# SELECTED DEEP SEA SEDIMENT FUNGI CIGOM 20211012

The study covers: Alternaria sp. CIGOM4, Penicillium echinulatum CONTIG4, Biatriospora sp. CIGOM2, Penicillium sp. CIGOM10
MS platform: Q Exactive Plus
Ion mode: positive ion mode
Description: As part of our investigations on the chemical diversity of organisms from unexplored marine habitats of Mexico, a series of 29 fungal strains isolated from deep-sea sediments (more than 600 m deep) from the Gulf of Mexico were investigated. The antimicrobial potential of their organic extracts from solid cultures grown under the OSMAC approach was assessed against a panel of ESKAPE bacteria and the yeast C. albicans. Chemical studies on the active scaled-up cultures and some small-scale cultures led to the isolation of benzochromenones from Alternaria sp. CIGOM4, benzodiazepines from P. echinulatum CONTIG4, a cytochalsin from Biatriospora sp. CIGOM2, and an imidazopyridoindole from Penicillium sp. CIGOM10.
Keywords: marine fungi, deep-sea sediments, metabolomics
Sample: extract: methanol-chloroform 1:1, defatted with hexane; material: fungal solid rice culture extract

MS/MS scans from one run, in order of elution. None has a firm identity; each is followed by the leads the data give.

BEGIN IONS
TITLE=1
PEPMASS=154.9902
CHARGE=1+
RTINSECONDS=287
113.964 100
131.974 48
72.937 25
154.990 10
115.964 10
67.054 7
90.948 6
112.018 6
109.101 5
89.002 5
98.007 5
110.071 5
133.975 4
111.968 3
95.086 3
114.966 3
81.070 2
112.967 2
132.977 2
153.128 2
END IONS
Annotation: Likely inorganic or metal-containing ion. (p = 0.80)

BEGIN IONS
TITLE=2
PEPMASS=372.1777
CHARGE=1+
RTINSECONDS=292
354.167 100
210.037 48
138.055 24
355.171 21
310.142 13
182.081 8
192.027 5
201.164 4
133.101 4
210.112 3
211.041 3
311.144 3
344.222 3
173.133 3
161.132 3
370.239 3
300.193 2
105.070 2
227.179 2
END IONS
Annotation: Likely formula C19H27NO5 ([M+Na]+, ion C19H27NNaO5+). (p = 0.90).
Fragment ions: 354.167: C19H25NNaO4+; 310.142: C17H21NNaO3+; 210.037: C7H9NNaO5+; 192.027: C7H7NNaO4+; 182.081: C9H12NO3+; 138.055: C7H8NO2+

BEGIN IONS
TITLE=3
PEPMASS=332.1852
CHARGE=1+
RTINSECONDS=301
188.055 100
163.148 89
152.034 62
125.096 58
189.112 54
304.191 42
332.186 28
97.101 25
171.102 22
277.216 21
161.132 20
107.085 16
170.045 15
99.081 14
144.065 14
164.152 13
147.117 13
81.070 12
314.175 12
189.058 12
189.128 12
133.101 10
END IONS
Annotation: Composition C19H26NO4+; not identified further. (p = 1.00).
Fragment ions: 332.186: precursor; 314.175: C19H24NO3+; 304.191: C18H26NO3+; 189.128: C13H17O+; 189.112: C9H17O4+; 171.102: C9H15O3+; 170.045: C7H8NO4+; 163.148: C12H19+; 152.034: C7H6NO3+; 147.117: C11H15+; 144.065: C6H10NO3+; 133.101: C10H13+; 125.096: C8H13O+; 107.085: C8H11+; 99.081: C6H11O+; 97.101: C7H13+; 81.070: C6H9+

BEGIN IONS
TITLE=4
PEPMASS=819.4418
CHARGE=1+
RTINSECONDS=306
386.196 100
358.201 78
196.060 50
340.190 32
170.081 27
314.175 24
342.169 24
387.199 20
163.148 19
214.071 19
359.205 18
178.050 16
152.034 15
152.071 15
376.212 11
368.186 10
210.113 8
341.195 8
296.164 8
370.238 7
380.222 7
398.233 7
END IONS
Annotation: Fragments with one fitting formula: 170.081 C8H12NO3+, 163.148 C12H19+, 152.071 C8H10NO2+. Formula: undetermined. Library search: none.

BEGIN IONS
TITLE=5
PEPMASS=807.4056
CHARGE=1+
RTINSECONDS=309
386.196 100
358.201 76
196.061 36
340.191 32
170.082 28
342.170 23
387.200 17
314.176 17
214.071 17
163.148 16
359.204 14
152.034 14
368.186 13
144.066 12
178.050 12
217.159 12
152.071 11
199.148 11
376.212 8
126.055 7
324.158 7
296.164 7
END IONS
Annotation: Tentative composition C44H59N2O12+. (p = 0.78).
Fragment ions: 386.196: C22H28NO5+; 376.212: C21H30NO5+; 368.186: C22H26NO4+; 358.201: C21H28NO4+; 342.170: C20H24NO4+; 340.191: C21H26NO3+; 314.176: C19H24NO3+; 296.164: C19H22NO2+; 217.159: C15H21O+; 214.071: C9H12NO5+; 199.148: C15H19+; 196.061: C9H10NO4+; 178.050: C9H8NO3+; 170.082: C8H12NO3+; 163.148: C12H19+; 152.071: C8H10NO2+; 152.034: C7H6NO3+; 144.066: C6H10NO3+; 126.055: C6H8NO2+

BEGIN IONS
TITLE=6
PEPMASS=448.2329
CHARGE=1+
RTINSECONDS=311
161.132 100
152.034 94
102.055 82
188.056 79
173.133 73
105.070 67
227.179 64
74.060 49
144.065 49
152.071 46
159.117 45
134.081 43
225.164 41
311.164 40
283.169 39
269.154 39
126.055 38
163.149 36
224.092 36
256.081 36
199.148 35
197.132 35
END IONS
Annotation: Tentative composition C24H34NO7+. (p = 0.83).
Fragment ions: 311.164: C20H23O3+; 283.169: C19H23O2+; 269.154: C18H21O2+; 227.179: C17H23+; 225.164: C17H21+; 224.092: C11H14NO4+; 199.148: C15H19+; 197.132: C15H17+; 188.056: C7H10NO5+; 173.133: C13H17+; 163.149: C12H19+; 152.071: C8H10NO2+; 152.034: C7H6NO3+; 144.065: C6H10NO3+; 134.081: C5H12NO3+; 126.055: C6H8NO2+; 105.070: C8H9+; 102.055: C4H8NO2+; 74.060: C3H8NO+

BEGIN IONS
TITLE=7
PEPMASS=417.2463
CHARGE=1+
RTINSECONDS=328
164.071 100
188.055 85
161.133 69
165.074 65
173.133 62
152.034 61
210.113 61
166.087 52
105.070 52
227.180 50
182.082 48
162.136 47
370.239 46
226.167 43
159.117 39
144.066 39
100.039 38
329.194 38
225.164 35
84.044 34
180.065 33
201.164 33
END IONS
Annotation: Fragments with one fitting formula: 173.133 C13H17+, 166.087 C9H12NO2+, 144.066 C6H10NO3+, 105.070 C8H9+, 100.039 C4H6NO2+, 84.044 C4H6NO+. Commonly read as 84.044 (glutamate or glutamine fragment), though other structures fit. Formula: undetermined. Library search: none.

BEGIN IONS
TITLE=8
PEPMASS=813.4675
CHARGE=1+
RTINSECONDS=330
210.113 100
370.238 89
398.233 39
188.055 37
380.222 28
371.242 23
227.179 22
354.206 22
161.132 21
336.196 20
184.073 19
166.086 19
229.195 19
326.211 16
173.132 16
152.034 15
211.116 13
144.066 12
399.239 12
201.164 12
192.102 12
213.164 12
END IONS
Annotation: Fragments with one fitting formula: 173.132 C13H17+, 144.066 C6H10NO3+. Formula: undetermined. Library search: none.

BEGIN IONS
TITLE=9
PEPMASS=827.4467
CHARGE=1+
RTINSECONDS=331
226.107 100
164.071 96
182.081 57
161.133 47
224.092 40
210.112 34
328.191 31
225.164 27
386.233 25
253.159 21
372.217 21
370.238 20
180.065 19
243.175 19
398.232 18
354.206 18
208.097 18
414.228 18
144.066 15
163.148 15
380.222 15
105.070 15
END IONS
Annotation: Fragments with one fitting formula: 163.148 C12H19+, 144.066 C6H10NO3+, 105.070 C8H9+. Formula: undetermined. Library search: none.

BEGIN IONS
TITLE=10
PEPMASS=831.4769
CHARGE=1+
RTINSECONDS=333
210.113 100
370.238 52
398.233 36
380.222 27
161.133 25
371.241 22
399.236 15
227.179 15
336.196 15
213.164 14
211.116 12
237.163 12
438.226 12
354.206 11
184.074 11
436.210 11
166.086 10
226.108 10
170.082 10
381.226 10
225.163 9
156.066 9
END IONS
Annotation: Tentative composition C48H67N2O10+. (p = 0.60).
Fragment ions: 438.226: C26H32NO5+; 436.210: C23H32O8+•; 398.233: C24H32NO4+; 380.222: C24H30NO3+; 370.238: C23H32NO3+; 354.206: C22H28NO3+; 336.196: C22H26NO2+; 227.179: C17H23+; 226.108: C11H16NO4+; 225.163: C17H21+; 213.164: C16H21+; 210.113: C11H16NO3+; 184.074: C9H12O4+•; 170.082: C8H12NO3+; 166.086: C9H12NO2+; 156.066: C7H10NO3+

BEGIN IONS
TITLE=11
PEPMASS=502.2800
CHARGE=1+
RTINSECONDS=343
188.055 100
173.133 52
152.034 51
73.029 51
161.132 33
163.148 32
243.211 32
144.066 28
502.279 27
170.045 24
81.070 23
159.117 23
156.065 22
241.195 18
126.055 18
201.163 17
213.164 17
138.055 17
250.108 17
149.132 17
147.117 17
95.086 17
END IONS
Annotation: Tentative composition C28H40NO7+. (p = 0.78).
Fragment ions: 502.279: precursor; 250.108: C13H16NO4+; 243.211: C18H27+; 241.195: C18H25+; 213.164: C16H21+; 201.163: C15H21+; 188.055: C7H10NO5+; 173.133: C13H17+; 170.045: C7H8NO4+; 163.148: C12H19+; 156.065: C7H10NO3+; 152.034: C7H6NO3+; 149.132: C11H17+; 147.117: C11H15+; 95.086: C7H11+; 81.070: C6H9+; 73.029: C3H5O2+

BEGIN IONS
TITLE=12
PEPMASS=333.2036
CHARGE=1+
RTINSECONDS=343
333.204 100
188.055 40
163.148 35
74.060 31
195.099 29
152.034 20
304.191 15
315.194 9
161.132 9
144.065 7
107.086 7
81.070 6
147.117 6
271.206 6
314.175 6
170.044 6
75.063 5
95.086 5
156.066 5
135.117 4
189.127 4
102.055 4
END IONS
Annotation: Composition C18H30NaO4+; not identified further. This ion alone may not settle the call.

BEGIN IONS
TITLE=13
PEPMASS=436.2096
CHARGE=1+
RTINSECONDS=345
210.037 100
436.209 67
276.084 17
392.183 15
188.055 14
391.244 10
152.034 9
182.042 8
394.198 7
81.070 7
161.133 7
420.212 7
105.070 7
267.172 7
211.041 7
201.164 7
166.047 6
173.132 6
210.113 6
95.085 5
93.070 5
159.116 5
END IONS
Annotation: Likely formula C24H28F3NO3 ([M+H]+, ion C24H29F3NO3+). (p = 0.75).
Fragment ions: 436.209: precursor; 394.198: C22H27F3NO2+; 392.183: C22H25F3NO2+; 210.113: C11H16NO3+; 210.037: C7H7F3NO3+; 173.132: C13H17+; 152.034: C7H6NO3+; 105.070: C8H9+; 95.085: C7H11+; 93.070: C7H9+; 81.070: C6H9+
Structure candidates for C24H28F3NO3 [M+H]+, most likely first: CC1CCC2C(C)(C)C(=O)CCC23Oc2c(cc(C(F)(F)F)c4c2CNC4=O)CC13C, p=0.38; none of these, p=0.62

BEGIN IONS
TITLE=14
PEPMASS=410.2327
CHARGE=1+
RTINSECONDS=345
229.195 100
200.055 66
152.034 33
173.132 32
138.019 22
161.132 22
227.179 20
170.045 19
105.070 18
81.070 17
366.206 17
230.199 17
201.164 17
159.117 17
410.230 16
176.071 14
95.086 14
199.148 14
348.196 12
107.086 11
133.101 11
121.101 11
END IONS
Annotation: Tentative composition C25H32NO4+. This ion alone may not settle the call. (p = 0.90).
Fragment ions: 410.230: precursor; 366.206: C23H28NO3+; 348.196: C23H26NO2+; 229.195: C17H25+; 227.179: C17H23+; 201.164: C15H21+; 199.148: C15H19+; 176.071: C10H10NO2+; 173.132: C13H17+; 170.045: C7H8NO4+; 152.034: C7H6NO3+; 138.019: C6H4NO3+; 133.101: C10H13+; 121.101: C9H13+; 107.086: C8H11+; 105.070: C8H9+; 95.086: C7H11+; 81.070: C6H9+

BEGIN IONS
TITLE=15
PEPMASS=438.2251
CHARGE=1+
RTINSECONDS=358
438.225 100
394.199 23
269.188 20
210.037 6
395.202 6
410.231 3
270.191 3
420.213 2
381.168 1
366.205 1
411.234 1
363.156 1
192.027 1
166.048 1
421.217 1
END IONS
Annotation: Likely formula C24H33NO5 ([M+Na]+, ion C24H33NNaO5+). (p = 0.88).
Fragment ions: 438.225: precursor; 410.231: C23H33NNaO4+; 394.199: C22H29NNaO4+; 381.168: C21H26NaO5+; 269.188: C17H26NaO+; 210.037: C7H9NNaO5+
